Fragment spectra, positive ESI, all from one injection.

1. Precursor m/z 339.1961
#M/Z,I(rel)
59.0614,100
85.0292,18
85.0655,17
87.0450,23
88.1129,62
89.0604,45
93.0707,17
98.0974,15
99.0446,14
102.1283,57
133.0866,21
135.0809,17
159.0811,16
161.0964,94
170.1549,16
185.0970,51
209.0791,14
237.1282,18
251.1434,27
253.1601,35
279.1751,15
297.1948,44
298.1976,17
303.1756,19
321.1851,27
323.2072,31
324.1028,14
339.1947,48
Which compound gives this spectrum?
Composition C22H27O3+; not identified further. Estimated probability 0.93. Retention 1.9 min.
Possible structures (probability): methylprednisolone, CC1CC2C(C(O)CC3(C)C2CCC3(O)C(=O)CO)C2(C)C=CC(=O)C=C12 as [M+H-2H2O]+: 0.28 | CC(=O)C1(O)CCC2C3C=C(C)C4=CC(=O)C=CC4(C)C3C(O)CC21C as [M+H-H2O]+: 0.10 | CC1=CC2(C)C(=CC1=O)CCC1C2=CCC2(C)C1CCC2(O)C(=O)CO as [M+H-H2O]+: 0.08 | CC1=CC(=O)C=C2CCC3C(=CCC4(C)C3CCC4(O)C(=O)CO)C12C as [M+H-H2O]+: 0.07 | CC1=CC(=O)C=C2CCC3C(C(O)CC4(C)C3CCC4(O)C(=O)CO)C12C as [M+H-2H2O]+: 0.07 | not listed: 0.40

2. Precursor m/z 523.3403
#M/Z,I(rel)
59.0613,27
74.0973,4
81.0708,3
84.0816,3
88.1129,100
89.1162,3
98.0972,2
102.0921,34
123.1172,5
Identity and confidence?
Formula candidates: C28H47N2O7+ 0.12. Fragments with one fitting formula: 88.1129 C5H14N+, 59.0613 C2H7N2+. Retention 1.8 min.

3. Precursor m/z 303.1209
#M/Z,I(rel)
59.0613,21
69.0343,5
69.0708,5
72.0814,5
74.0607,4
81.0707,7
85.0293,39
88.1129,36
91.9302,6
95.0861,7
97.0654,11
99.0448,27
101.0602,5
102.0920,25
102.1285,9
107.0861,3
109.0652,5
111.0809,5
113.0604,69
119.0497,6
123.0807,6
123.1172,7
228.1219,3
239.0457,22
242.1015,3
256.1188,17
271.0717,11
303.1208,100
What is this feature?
Fragments with one fitting formula: 123.1172 C9H15+, 102.1285 C6H16N+, 95.0861 C7H11+, 88.1129 C5H14N+, 85.0293 C4H5O2+, 81.0707 C6H9+, 69.0343 C4H5O+, 59.0613 C2H7N2+. Retention 1.9 min.

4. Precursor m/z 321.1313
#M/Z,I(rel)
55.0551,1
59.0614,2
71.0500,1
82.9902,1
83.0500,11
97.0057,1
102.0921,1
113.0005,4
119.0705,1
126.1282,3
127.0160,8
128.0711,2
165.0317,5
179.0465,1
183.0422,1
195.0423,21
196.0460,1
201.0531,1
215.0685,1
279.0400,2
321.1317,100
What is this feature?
Likely formula C15H22O6 ([M+Na]+, ion C15H22NaO6+). This ion alone may not settle the call. Estimated probability 0.70. Retention 1.8 min.

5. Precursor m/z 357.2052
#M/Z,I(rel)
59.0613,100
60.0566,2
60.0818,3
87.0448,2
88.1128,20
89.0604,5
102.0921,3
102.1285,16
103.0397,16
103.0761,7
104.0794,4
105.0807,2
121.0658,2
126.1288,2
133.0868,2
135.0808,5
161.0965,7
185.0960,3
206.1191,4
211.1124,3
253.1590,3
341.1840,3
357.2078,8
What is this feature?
Ion formula probably C22H29O4+. This ion alone may not settle the call. Some main peaks are unassigned, so the spectrum may be mixed. Retention 1.8 min.

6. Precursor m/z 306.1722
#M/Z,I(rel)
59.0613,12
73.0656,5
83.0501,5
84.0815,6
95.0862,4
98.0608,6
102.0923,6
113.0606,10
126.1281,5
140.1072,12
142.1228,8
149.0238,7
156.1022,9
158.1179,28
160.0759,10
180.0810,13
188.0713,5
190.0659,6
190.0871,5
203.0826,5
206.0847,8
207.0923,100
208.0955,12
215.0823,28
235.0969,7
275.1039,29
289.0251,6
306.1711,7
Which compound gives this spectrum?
Ion formula probably C18H20N5+. A better scan would help confirm this. Estimated probability 0.81. Retention 1.9 min.

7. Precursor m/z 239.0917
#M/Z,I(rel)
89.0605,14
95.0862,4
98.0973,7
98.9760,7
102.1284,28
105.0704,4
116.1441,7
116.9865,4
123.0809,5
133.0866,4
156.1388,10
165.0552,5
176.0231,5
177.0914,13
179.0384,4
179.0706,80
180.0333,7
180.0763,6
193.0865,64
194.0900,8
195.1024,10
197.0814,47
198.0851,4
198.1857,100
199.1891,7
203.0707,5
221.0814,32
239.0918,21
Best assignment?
Fragments: 193.0865 C11H13O3+, 179.0706 C10H11O3+. Likely formula C12H14O5 ([M+H]+, ion C12H15O5+). Estimated probability 0.93. Retention 1.8 min.

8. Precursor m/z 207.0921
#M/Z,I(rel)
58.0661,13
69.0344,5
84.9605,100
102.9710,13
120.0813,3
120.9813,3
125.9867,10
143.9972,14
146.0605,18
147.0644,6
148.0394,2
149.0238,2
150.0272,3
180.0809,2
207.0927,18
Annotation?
Likely calcium adduct ion: CaC8H18NONa+. Estimated probability 0.67. Retention 1.8 min.

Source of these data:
Species: Homo sapiens
Instrument: Q-Exactive
Preparation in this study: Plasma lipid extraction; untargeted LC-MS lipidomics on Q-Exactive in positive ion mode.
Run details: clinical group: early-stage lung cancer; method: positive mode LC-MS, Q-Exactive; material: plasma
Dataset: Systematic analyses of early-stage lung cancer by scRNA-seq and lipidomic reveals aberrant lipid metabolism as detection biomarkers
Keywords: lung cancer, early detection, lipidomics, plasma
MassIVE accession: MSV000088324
